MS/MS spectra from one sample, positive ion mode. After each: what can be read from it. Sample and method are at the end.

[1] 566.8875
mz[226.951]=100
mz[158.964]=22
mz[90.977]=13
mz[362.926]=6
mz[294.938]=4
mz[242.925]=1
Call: Reads as inorganic or metal-containing ion. Estimated probability 0.80. Observed at 108 s.

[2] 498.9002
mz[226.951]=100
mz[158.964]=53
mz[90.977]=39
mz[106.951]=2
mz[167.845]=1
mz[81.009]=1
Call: Reads as salt cluster ion (C7H3O10F6Na6+). Estimated probability 0.96. Observed at 108 s.

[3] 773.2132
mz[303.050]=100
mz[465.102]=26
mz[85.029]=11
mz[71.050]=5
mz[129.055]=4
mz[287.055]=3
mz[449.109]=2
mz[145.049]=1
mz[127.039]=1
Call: Likely formula C33H40O21 ([M+H]+, ion C33H41O21+). Likely class: Flavonoids. Estimated probability 1.00. Observed at 117 s.
Peak assignments: m/z 71.050 C4H7O+; m/z 85.029 C4H5O2+; m/z 129.055 C6H9O3+; m/z 303.050 C15H11O7+; m/z 465.102 C21H21O12+
Candidates for C33H40O21 [M+H]+, with the chance of each: CC1OC(OC2C(Oc3c(-c4ccc(O)c(O)c4)oc4cc(OC5OC(CO)C(O)C(O)C5O)cc(O)c4c3=O)OC(CO)C(O)C2O)C(O)C(O)C1O 0.08; CC1OC(OCC2OC(Oc3c(-c4ccc(O)cc4)oc4cc(O)c(OC5OC(CO)C(O)C(O)C5O)c(O)c4c3=O)C(O)C(O)C2O)C(O)C(O)C1O 0.04; CC1OC(OCC2OC(Oc3cc(O)c4c(=O)c(OC5OC(CO)C(O)C(O)C5O)c(-c5ccc(O)c(O)c5)oc4c3)C(O)C(O)C2O)C(O)C(O)C1O 0.03; other 0.85

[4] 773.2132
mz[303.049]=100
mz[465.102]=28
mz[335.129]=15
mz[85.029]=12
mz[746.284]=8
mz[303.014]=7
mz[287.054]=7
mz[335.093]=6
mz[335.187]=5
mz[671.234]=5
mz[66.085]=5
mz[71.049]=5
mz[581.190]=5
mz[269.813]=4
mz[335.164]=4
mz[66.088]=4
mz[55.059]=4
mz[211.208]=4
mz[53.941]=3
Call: Likely formula C33H40O21 ([M+H]+, ion C33H41O21+). Likely class: Flavonoids. Estimated probability 0.95. Observed at 118 s.
Peak assignments: m/z 71.049 C4H7O+; m/z 85.029 C4H5O2+; m/z 287.054 C15H11O6+; m/z 303.049 C15H11O7+; m/z 335.093 C20H15O5+; m/z 335.129 C21H19O4+; m/z 335.164 C22H23O3+; m/z 335.187 C19H27O5+; m/z 465.102 C21H21O12+
Candidates for C33H40O21 [M+H]+, with the chance of each: CC1OC(OC2C(Oc3c(-c4ccc(O)c(O)c4)oc4cc(OC5OC(CO)C(O)C(O)C5O)cc(O)c4c3=O)OC(CO)C(O)C2O)C(O)C(O)C1O 0.08; CC1OC(OCC2OC(Oc3c(-c4ccc(O)cc4)oc4cc(O)c(OC5OC(CO)C(O)C(O)C5O)c(O)c4c3=O)C(O)C(O)C2O)C(O)C(O)C1O 0.04; CC1OC(OCC2OC(Oc3cc(O)c4c(=O)c(OC5OC(CO)C(O)C(O)C5O)c(-c5ccc(O)c(O)c5)oc4c3)C(O)C(O)C2O)C(O)C(O)C1O 0.03; other 0.85

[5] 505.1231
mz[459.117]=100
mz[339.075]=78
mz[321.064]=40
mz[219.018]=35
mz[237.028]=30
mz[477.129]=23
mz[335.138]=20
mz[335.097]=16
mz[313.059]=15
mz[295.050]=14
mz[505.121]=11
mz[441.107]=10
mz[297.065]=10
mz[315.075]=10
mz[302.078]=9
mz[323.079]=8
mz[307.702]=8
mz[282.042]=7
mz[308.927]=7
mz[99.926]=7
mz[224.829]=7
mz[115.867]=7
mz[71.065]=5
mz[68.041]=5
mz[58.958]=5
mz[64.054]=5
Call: Precursor loses CO to 477.129, CH2O2 to 459.117, CH2O2 + H2O to 441.107. Formula candidates: C18H25N4O11S+ (87% of fragment height). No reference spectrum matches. Observed at 198 s.

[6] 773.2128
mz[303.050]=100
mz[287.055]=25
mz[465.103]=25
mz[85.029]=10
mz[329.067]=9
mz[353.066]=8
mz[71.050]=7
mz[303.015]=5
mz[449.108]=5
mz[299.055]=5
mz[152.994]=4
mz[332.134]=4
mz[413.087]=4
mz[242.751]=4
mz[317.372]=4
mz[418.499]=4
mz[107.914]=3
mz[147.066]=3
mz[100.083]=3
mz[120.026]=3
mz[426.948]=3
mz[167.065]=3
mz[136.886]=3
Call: [M+H]+ of C33H40O21; a weak lead is Quercetin 3-galactoside-7-neohesperidoside, CC1OC(OC2C(Oc3cc(O)c4c(=O)c(OC5OC(CO)C(O)C(O)C5O)c(-c5ccc(O)c(O)c5)oc4c3)OC(CO)C(O)C2O)C(O)C(O)C1O or something close to it. Estimated probability 0.52. Observed at 209 s.
Peak assignments: m/z 71.050 C4H7O+; m/z 85.029 C4H5O2+; m/z 287.055 C15H11O6+; m/z 299.055 C16H11O6+; m/z 303.050 C15H11O7+; m/z 329.067 C17H13O7+; m/z 353.066 C19H13O7+; m/z 449.108 C21H21O11+; m/z 465.103 C21H21O12+

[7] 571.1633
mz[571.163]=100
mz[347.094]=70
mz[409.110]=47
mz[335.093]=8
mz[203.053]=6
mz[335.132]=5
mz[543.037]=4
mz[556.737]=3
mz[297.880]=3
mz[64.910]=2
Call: Likely formula C23H32O15 ([M+Na]+, ion C23H32NaO15+). Estimated probability 0.74. Observed at 212 s.
Peak assignments: m/z 203.053 C6H12NaO6+; m/z 335.093 C20H15O5+; m/z 335.132 C12H24NaO9+; m/z 347.094 C12H20NaO10+; m/z 409.110 C17H22NaO10+; m/z 571.163 C23H32NaO15+ (precursor)

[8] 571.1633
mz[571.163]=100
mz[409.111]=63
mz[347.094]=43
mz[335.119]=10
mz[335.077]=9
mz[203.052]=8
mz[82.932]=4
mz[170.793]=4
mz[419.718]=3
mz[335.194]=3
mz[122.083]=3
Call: Likely formula C23H32O15 ([M+Na]+, ion C23H32NaO15+). Estimated probability 0.73. Observed at 213 s.
Peak assignments: m/z 203.052 C6H12NaO6+; m/z 335.077 C16H15O8+; m/z 335.119 C10H23O12+; m/z 347.094 C12H20NaO10+; m/z 409.111 C17H22NaO10+; m/z 571.163 C23H32NaO15+ (precursor)

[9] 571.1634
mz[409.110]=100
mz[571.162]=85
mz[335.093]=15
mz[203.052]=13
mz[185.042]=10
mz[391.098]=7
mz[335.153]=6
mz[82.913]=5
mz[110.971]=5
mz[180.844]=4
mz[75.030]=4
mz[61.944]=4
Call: [M+Na]+ of C23H32O15; probably Sibiricose A6, COc1cc(C=CC(=O)OC2C(O)C(CO)OC2(CO)OC2OC(CO)C(O)C(O)C2O)cc(OC)c1O or a near isomer. Estimated probability 0.77. Observed at 215 s.
Peak assignments: m/z 185.042 C6H10NaO5+; m/z 203.052 C6H12NaO6+; m/z 335.093 C20H15O5+; m/z 391.098 C17H20NaO9+; m/z 409.110 C17H22NaO10+; m/z 571.162 C23H32NaO15+ (precursor)

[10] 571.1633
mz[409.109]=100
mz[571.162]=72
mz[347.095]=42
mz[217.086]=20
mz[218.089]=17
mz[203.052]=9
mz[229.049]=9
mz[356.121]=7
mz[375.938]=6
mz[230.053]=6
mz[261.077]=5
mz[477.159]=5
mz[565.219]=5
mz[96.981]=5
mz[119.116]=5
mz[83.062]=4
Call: Likely formula C23H32O15 ([M+Na]+, ion C23H32NaO15+). Estimated probability 0.71. Observed at 217 s.
Peak assignments: m/z 203.052 C6H12NaO6+; m/z 217.086 C13H13O3+; m/z 229.049 C13H9O4+; m/z 261.077 C14H13O5+; m/z 347.095 C12H20NaO10+; m/z 409.109 C17H22NaO10+; m/z 571.162 C23H32NaO15+ (precursor)

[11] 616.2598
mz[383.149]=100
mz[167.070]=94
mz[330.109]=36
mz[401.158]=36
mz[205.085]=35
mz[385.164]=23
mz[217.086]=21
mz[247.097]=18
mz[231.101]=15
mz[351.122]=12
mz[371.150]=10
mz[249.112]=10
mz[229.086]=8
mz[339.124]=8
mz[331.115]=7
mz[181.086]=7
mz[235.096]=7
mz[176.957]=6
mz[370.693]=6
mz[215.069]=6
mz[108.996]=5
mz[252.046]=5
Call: Likely formula C28H38O14 ([M+NH4]+, ion C28H42NO14+). Likely class: Lignan glycosides. Estimated probability 0.98. Observed at 220 s.
Peak assignments: m/z 167.070 C9H11O3+; m/z 181.086 C10H13O3+; m/z 205.085 C12H13O3+; m/z 217.086 C13H13O3+; m/z 229.086 C14H13O3+; m/z 231.101 C14H15O3+; m/z 235.096 C13H15O4+; m/z 247.097 C14H15O4+; m/z 249.112 C14H17O4+; m/z 330.109 C18H18O6+•

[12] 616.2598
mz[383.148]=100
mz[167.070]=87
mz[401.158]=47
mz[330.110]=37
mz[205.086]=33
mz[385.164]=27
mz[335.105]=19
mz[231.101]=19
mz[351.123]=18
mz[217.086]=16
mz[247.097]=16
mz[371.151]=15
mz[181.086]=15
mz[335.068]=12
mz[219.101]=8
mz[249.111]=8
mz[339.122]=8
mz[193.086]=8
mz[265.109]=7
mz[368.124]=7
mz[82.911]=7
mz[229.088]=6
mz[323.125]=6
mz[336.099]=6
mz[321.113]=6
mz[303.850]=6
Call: Likely formula C28H38O14 ([M+NH4]+, ion C28H42NO14+). Likely class: Lignan glycosides. Estimated probability 0.98. Observed at 221 s.
Peak assignments: m/z 167.070 C9H11O3+; m/z 181.086 C10H13O3+; m/z 193.086 C11H13O3+; m/z 205.086 C12H13O3+; m/z 217.086 C13H13O3+; m/z 231.101 C14H15O3+; m/z 247.097 C14H15O4+; m/z 249.111 C14H17O4+; m/z 265.109 C14H17O5+; m/z 321.113 C20H17O4+; m/z 330.110 C18H18O6+•

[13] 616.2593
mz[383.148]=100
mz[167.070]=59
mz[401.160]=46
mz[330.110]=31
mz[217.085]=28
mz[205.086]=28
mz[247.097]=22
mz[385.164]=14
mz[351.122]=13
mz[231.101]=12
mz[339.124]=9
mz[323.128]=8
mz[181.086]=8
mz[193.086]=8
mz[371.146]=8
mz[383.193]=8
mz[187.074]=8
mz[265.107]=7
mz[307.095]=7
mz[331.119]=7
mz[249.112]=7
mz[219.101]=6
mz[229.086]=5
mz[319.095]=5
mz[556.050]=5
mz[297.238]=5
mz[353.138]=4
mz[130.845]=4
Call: Likely formula C28H38O14 ([M+NH4]+, ion C28H42NO14+). Likely class: Lignan glycosides. Estimated probability 0.99. Observed at 223 s.
Peak assignments: m/z 167.070 C9H11O3+; m/z 181.086 C10H13O3+; m/z 193.086 C11H13O3+; m/z 205.086 C12H13O3+; m/z 217.085 C13H13O3+; m/z 219.101 C13H15O3+; m/z 229.086 C14H13O3+; m/z 231.101 C14H15O3+; m/z 247.097 C14H15O4+; m/z 249.112 C14H17O4+; m/z 265.107 C14H17O5+; m/z 319.095 C20H15O4+; m/z 323.128 C20H19O4+; m/z 330.110 C18H18O6+•; m/z 331.119 C18H19O6+; m/z 383.193 C16H31O10+

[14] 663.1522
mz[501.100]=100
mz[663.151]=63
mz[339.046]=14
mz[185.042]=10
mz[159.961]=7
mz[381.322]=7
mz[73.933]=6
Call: Likely formula C28H32O17 ([M+Na]+, ion C28H32NaO17+). Likely class: Flavonoids. Estimated probability 0.98. Observed at 224 s.
Peak assignments: m/z 185.042 C6H10NaO5+; m/z 501.100 C22H22NaO12+; m/z 663.151 C28H32NaO17+ (precursor)
Candidates for C28H32O17 [M+Na]+, with the chance of each: Isorhamnetin-3,7-di-O-glucoside, COc1cc(-c2oc3cc(OC4OC(CO)C(O)C(O)C4O)cc(O)c3c(=O)c2OC2OC(CO)C(O)C(O)C2O)ccc1O 0.18; COc1cc(-c2oc3cc(O)cc(O)c3c(=O)c2OC2OC(CO)C(O)C(O)C2O)ccc1OC1OC(CO)C(O)C(O)C1O 0.10; other 0.72

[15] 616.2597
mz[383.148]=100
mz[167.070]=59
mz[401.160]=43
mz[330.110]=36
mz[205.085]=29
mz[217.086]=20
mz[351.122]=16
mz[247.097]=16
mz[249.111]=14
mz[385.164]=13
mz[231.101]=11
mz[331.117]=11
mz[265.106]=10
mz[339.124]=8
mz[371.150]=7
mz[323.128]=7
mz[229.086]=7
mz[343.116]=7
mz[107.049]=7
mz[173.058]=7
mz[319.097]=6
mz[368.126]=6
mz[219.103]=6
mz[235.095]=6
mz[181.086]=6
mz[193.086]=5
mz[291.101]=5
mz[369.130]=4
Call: Likely formula C28H38O14 ([M+NH4]+, ion C28H42NO14+). Likely class: Lignan glycosides. Estimated probability 0.99. Observed at 224 s.
Peak assignments: m/z 107.049 C7H7O+; m/z 167.070 C9H11O3+; m/z 181.086 C10H13O3+; m/z 193.086 C11H13O3+; m/z 205.085 C12H13O3+; m/z 217.086 C13H13O3+; m/z 219.103 C13H15O3+; m/z 229.086 C14H13O3+; m/z 231.101 C14H15O3+; m/z 235.095 C13H15O4+; m/z 247.097 C14H15O4+; m/z 265.106 C14H17O5+; m/z 291.101 C19H15O3+; m/z 319.097 C20H15O4+; m/z 323.128 C20H19O4+; m/z 330.110 C18H18O6+•; m/z 331.117 C18H19O6+

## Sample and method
Sample origin: Schoenoplectus pungens
Instrument: Orbitrap Fusion
This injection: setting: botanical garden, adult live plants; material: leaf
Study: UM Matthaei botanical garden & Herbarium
